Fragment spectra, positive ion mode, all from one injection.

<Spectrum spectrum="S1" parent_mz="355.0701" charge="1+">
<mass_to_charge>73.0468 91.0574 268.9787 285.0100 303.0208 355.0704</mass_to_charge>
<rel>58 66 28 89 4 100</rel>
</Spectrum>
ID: Likely siloxane background ion. Estimated probability 0.95. RT 1.1 min. Energy setting: 35.

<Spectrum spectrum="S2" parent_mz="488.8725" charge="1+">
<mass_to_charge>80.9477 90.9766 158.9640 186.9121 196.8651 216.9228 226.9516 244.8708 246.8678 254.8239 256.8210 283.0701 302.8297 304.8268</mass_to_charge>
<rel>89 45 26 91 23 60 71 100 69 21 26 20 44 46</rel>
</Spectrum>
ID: Likely inorganic or metal-containing ion. Estimated probability 0.80. RT 1.0 min. Energy setting: 35.

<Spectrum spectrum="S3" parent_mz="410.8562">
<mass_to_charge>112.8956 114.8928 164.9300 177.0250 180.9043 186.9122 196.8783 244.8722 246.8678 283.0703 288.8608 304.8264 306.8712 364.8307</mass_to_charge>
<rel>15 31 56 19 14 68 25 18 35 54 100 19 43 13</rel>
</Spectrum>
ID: Likely inorganic or metal-containing ion. Estimated probability 0.80. The spectrum may be mixed. RT 1.0 min. Energy setting: 35.

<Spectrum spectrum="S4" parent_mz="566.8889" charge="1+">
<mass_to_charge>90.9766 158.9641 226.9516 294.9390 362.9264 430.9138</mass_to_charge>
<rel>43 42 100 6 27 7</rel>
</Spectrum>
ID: Likely inorganic or metal-containing ion. Estimated probability 0.80. RT 0.9 min. Energy setting: 35.

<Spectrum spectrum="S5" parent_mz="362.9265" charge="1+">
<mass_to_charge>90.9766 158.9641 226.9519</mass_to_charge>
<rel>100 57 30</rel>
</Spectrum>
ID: Likely inorganic or metal-containing ion. Estimated probability 0.80. RT 0.9 min. Energy setting: 35.

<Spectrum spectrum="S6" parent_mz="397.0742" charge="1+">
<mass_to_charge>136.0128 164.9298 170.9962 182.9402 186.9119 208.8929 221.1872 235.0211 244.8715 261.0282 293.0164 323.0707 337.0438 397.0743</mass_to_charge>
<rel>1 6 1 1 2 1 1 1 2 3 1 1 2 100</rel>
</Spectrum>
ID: The ion is C12H22KO12+. This ion alone may not settle the call. RT 1.1 min. Energy setting: 35.

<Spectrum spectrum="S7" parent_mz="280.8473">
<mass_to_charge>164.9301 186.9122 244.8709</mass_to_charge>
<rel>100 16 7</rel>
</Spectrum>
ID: Likely inorganic or metal-containing ion. Estimated probability 0.80. RT 1.0 min. Energy setting: 35.

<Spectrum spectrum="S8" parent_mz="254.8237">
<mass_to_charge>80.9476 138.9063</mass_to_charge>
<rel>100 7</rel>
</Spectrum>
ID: Reads as salt cluster ion (Cl4Na5+). Estimated probability 0.97. RT 1.0 min. Energy setting: 35.

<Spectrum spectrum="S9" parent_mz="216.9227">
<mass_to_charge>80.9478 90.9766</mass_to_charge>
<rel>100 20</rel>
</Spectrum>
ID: Reads as salt cluster ion (C2O2ClF3Na3+). Estimated probability 0.97. RT 1.0 min. Energy setting: 35.

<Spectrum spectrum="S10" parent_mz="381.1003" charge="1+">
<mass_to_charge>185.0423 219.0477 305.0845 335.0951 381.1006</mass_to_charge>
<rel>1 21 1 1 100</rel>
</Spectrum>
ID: Likely Lactobionic acid, O=C(O)C(O)C(O)C(OC1OC(CO)C(O)C(O)C1O)C(O)CO or a close isomer (C12H22O12, [M+Na]+). Estimated probability 0.84. RT 1.1 min. Energy setting: 35.
Possible structures for C12H22O12 [M+Na]+ (probability): Lactobionic acid, O=C(O)C(O)C(O)C(OC1OC(CO)C(O)C(O)C1O)C(O)CO, p=0.44; melibionic acid, O=C(O)C(O)C(O)C(O)C(O)COC1OC(CO)C(O)C(O)C1O, p=0.05; not listed, p=0.51
Peaks: 185.0423 C6H10NaO5+; 219.0477 C6H12NaO7+; 305.0845 C10H18NaO9+; 335.0951 C11H20NaO10+; 381.1006 precursor

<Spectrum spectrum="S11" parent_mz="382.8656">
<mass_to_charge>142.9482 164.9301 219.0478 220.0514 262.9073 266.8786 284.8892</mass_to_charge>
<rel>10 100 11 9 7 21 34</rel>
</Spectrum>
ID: Likely inorganic or metal-containing ion. Estimated probability 0.80. RT 1.1 min. Energy setting: 35.

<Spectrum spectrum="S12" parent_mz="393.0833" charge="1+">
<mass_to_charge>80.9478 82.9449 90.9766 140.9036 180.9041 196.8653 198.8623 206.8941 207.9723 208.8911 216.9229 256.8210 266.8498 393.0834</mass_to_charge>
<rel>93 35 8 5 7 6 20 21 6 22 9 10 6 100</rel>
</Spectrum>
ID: Likely inorganic or metal-containing ion. Estimated probability 0.80. RT 1.0 min. Energy setting: 35.

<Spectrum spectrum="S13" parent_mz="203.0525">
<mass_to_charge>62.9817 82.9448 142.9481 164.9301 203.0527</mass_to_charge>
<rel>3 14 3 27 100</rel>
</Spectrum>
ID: Likely inorganic or metal-containing ion. Estimated probability 0.80. RT 1.0 min. Energy setting: 35.

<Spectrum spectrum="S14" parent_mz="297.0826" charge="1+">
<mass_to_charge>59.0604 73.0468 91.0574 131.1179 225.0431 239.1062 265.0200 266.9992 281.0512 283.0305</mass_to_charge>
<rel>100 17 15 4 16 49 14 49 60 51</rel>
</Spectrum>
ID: Likely siloxane background ion. This scan alone may not settle the call. Estimated probability 0.93. RT 1.0 min. Energy setting: 35.

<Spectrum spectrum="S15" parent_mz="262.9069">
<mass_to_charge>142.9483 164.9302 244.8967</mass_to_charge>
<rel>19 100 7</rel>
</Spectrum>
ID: Likely inorganic or metal-containing ion. Estimated probability 0.80. RT 1.0 min. Energy setting: 35.

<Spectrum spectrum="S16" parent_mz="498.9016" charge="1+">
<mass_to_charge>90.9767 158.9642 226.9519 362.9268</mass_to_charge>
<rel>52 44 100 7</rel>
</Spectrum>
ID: Reads as salt cluster ion (C7H3O10F6Na6+). Estimated probability 0.96. RT 0.9 min. Energy setting: 35.

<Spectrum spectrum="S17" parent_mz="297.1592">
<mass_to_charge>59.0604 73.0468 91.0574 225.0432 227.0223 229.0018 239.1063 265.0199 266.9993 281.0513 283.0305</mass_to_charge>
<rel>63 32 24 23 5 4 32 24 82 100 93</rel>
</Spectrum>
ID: Likely siloxane background ion. Estimated probability 0.95. The spectrum may be mixed. RT 1.0 min. Energy setting: 35.

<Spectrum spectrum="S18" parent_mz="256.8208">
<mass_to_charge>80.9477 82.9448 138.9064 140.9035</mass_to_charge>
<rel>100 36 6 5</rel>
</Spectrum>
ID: Likely inorganic or metal-containing ion. Estimated probability 0.80. RT 1.0 min. Energy setting: 35.

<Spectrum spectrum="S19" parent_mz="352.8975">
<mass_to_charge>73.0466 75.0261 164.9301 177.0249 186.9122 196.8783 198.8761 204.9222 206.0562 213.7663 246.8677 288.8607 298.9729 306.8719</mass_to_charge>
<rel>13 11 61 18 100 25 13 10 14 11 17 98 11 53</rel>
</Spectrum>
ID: Likely inorganic or metal-containing ion. Estimated probability 0.80. The spectrum may be mixed. RT 1.0 min. Energy setting: 35.

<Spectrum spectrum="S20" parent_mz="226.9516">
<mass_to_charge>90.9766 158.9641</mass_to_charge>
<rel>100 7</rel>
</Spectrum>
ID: Reads as salt cluster ion (C3H3O6Na4+). Estimated probability 0.97. RT 1.0 min. Energy setting: 35.

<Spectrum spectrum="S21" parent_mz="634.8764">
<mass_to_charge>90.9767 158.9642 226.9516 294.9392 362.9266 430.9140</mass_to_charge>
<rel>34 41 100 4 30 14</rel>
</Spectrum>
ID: Likely inorganic or metal-containing ion. Estimated probability 0.80. RT 0.9 min. Energy setting: 35.

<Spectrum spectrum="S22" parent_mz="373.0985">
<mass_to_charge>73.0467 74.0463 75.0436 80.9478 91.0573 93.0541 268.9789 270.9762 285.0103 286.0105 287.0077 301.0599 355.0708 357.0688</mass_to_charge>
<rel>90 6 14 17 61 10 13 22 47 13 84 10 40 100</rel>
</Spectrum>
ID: Likely siloxane background ion. Estimated probability 0.95. RT 1.0 min. Energy setting: 35.

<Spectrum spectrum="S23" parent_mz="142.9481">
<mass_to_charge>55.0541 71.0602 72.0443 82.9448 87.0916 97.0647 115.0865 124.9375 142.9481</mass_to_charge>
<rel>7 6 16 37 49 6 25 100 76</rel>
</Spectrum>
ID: Precursor loses H2O to 124.9375. RT 1.0 min. Energy setting: 35.

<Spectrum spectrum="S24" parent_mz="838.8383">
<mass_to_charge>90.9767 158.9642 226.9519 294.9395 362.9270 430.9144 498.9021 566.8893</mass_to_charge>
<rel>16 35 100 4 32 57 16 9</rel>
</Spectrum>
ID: Reads as salt cluster ion (C12H8O20F6Na11+). This scan alone may not settle the call. Estimated probability 0.88. RT 0.9 min. Energy setting: 35.

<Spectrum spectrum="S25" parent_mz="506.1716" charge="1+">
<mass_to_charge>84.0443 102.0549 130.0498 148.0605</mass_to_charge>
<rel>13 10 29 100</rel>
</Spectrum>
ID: By mass alone: 148.0605 C5H10NO4+, 130.0498 C5H8NO3+, 102.0549 C4H8NO2+, 84.0443 C4H6NO+. Candidate ion formulas, none certain: C17H32NO16+ 0.88. RT 1.1 min. Energy setting: 35.

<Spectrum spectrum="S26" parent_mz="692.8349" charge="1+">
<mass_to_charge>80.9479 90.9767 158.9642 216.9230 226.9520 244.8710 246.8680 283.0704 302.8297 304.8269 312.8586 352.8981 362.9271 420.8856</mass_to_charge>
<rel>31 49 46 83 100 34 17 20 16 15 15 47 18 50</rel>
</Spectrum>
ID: Likely inorganic or metal-containing ion. Estimated probability 0.80. RT 1.0 min. Energy setting: 35.

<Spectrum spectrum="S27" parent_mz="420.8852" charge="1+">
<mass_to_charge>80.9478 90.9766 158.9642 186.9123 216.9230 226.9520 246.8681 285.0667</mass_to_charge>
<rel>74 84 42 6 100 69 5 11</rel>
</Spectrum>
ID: Likely inorganic or metal-containing ion. Estimated probability 0.80. RT 1.0 min. Energy setting: 35.

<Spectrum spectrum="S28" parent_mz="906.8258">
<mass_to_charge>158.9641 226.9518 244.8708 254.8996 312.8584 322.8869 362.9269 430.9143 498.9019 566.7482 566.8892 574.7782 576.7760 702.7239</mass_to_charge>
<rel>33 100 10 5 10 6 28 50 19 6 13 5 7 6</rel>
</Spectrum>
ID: Reads as salt cluster ion (C13H13O26Na14+). Estimated probability 0.90. RT 0.9 min. Energy setting: 35.

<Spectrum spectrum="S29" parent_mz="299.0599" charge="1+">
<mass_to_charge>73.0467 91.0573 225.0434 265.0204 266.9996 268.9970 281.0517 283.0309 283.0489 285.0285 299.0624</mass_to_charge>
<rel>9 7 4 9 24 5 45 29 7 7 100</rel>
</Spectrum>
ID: Likely metal adduct ion. Estimated probability 0.52. RT 1.1 min. Energy setting: 35.

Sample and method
Species: Homo sapiens
Mass spectrometer: Thermo Orbitrap Fusion Lumos Tribrid
Clinical group: leukemia
Material: pre-infusion CD19 CAR-T cells
Method: reversed-phase positive mode
Sample: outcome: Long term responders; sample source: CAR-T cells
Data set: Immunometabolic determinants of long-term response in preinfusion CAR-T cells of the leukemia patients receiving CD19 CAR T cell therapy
